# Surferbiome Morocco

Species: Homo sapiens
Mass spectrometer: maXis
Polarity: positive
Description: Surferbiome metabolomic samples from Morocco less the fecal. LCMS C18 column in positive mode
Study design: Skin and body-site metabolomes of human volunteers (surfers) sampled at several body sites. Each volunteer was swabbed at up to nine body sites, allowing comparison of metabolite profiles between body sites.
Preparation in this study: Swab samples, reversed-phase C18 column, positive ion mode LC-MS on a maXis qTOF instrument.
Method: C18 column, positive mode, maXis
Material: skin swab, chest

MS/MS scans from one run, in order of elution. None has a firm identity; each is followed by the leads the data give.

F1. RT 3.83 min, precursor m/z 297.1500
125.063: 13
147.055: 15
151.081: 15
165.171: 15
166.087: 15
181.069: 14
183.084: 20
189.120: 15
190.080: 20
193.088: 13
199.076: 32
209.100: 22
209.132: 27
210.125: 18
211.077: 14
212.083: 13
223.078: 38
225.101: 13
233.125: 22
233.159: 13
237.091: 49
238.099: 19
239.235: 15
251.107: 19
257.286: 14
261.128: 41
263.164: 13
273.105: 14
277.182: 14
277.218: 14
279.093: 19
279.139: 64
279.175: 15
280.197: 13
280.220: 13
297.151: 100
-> Ion formula C19H21O3+; adduct and structure open.

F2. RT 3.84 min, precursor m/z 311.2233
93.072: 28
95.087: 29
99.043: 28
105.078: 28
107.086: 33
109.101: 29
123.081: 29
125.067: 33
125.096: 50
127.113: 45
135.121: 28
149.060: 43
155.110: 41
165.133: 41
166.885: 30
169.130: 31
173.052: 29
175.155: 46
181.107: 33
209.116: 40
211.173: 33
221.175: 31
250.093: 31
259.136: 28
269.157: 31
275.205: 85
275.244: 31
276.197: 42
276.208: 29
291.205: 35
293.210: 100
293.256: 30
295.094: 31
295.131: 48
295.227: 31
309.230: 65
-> Best ion formula, uncertain: C18H31O4+.

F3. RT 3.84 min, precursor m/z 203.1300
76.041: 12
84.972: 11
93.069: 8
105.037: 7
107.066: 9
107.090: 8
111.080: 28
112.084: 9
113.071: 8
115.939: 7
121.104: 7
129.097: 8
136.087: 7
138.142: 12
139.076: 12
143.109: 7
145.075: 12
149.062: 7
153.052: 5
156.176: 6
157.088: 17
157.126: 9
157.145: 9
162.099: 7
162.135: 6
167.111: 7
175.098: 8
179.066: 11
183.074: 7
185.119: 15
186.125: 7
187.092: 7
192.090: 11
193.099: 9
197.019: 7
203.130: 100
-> Best ion formula, uncertain: C10H19O4+.

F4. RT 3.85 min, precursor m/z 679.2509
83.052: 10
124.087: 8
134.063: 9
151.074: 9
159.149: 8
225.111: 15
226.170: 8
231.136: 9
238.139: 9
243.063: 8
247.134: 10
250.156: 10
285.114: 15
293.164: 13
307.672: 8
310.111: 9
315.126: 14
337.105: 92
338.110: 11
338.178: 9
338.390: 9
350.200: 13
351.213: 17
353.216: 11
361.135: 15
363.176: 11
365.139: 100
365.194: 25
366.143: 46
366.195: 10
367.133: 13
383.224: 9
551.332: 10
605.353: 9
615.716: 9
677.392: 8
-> Best ion formula, uncertain: C35H35N8O5S+. Confidence 0.57.
Ranked candidates for C35H34N8O5S [M+H]+: [C-]#[N+]C(=Cc1cc2c(s1)-c1ccc(N(C)CCOC(=O)NCc3ccc(COc4nc(N)nc5nc[nH]c45)cc3)cc1C2(C)C)C(=O)OC (0.20); COC(=O)C(C#N)=Cc1cc2c(s1)-c1ccc(N(C)CCOC(=O)NCc3ccc(COc4nc(N)nc5nc[nH]c45)cc3)cc1C2(C)C (0.06); something else (0.74)
Peak assignments: 238.139: C12H20N3S+; 225.111: C8H13N6O2+; 124.087: C6H10N3+

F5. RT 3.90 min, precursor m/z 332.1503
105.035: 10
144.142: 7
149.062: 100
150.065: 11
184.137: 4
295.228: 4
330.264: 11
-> Best ion formula, uncertain: C18H22NO5+. A better scan would help confirm this. Confidence 0.81.
Peak assignments: 184.137: C10H18NO2+; 149.062: C9H9O2+; 105.035: C7H5O+

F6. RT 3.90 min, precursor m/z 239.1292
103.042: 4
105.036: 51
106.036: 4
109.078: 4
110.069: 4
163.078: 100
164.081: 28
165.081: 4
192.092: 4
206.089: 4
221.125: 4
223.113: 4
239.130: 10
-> Ion C13H19O4+, likely [M+H]+ of C13H18O4; structure open. Class: Benzene and substituted derivatives. A better scan would help confirm this. Confidence 0.93.
Ranked candidates for C13H18O4 [M+H]+: 1-(2-hydroxypropoxy)propan-2-yl benzoate, CC(O)COCC(C)OC(=O)c1ccccc1 (0.30); 3-(3-hydroxypropoxy)propyl benzoate, O=C(OCCCOCCCO)c1ccccc1 (0.11); 2-(2-hydroxypropoxy)propyl benzoate, CC(O)COC(C)COC(=O)c1ccccc1 (0.05); 1-(1-hydroxypropan-2-yloxy)propan-2-yl benzoate, CC(CO)OCC(C)OC(=O)c1ccccc1 (0.05); 2-(1-hydroxypropan-2-yloxy)propyl benzoate, CC(CO)OC(C)COC(=O)c1ccccc1 (0.03); something else (0.46)
Peak assignments: 239.130: precursor; 163.078: C10H11O2+; 105.036: C7H5O+

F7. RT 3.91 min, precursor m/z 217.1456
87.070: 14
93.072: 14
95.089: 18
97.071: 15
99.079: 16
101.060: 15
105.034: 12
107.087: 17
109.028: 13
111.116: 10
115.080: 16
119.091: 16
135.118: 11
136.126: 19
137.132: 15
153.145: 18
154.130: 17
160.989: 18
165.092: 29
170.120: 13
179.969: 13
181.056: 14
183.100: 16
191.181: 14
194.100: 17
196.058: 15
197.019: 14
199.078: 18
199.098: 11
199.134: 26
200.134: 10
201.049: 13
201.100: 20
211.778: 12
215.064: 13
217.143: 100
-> Best ion formula, uncertain: C11H21O4+.

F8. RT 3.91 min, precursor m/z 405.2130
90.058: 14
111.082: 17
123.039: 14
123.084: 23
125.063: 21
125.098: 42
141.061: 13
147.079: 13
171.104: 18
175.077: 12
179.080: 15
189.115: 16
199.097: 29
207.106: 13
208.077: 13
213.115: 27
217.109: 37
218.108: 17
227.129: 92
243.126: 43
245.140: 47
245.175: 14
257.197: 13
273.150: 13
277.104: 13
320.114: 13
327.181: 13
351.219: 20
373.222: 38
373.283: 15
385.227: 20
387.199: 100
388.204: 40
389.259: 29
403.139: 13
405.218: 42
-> Ion formula C19H33O9+; adduct and structure open. A better scan would help confirm this.

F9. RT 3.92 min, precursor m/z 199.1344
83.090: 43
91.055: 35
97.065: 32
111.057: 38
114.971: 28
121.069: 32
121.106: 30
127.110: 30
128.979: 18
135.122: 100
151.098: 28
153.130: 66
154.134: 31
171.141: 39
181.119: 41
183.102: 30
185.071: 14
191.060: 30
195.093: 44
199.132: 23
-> Ion formula C11H19O3+; adduct and structure open. Much of the strong signal is not assigned to this ion.

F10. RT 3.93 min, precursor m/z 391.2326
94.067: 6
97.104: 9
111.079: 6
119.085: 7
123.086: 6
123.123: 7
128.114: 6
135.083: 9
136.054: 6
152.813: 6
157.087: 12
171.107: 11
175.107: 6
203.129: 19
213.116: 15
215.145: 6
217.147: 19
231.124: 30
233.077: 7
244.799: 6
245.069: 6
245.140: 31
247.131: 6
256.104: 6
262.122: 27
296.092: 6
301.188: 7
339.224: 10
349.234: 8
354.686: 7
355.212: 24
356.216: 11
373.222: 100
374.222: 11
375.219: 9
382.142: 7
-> Best ion formula, uncertain: C19H35O8+.
Peak assignments: 373.222: C19H33O7+; 355.212: C19H31O6+; 245.140: C12H21O5+; 231.124: C11H19O5+; 217.147: C11H21O4+; 215.145: C15H19O+; 203.129: C10H19O4+; 157.087: C8H13O3+; 135.083: C9H11O+; 119.085: C9H11+

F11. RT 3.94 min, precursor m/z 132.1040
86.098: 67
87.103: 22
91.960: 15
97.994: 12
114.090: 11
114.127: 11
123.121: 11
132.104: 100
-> Ion formula C6H14NO2+; adduct and structure open. A better scan would help confirm this.

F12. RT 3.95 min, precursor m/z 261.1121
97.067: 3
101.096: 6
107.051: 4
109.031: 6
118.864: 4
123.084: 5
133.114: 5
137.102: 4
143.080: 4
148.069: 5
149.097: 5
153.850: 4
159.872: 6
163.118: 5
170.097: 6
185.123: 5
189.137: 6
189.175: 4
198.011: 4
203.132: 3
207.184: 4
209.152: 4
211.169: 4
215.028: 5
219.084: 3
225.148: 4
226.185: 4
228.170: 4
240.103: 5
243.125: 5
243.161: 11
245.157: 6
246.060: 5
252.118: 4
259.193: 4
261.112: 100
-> Best ion formula, uncertain: C13H18NaO4+. Another ion of the same compound would help confirm this.

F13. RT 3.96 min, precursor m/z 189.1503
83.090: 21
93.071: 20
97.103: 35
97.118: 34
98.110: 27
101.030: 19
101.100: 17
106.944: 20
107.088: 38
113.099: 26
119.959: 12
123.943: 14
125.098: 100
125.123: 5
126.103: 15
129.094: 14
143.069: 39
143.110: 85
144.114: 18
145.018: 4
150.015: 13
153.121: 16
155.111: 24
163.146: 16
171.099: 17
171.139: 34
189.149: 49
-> Ion C10H21O3+, likely [M+H]+ of C10H20O3; structure open.

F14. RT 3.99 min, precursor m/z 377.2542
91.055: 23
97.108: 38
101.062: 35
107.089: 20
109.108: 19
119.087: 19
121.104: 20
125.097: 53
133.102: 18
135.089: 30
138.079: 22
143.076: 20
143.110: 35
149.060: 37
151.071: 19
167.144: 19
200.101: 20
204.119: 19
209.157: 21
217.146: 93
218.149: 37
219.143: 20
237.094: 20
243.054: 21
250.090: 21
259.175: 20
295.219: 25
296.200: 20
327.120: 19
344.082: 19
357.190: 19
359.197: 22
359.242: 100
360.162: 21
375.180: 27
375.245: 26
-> Ion formula C19H37O7+; adduct and structure open. A better scan would help confirm this. Much of the strong signal is not assigned to this ion.

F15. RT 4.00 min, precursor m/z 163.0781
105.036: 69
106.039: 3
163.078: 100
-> Best ion formula, uncertain: C10H11O2+. A better scan would help confirm this. Confidence 0.89.
Ranked candidates for C10H10O2 [M+H]+: Benzoylacetone, CC(=O)CC(=O)c1ccccc1 (0.33); Allyl benzoate, C=CCOC(=O)c1ccccc1 (0.14); something else (0.53)
Peak assignments: 163.078: precursor; 105.036: C7H5O+
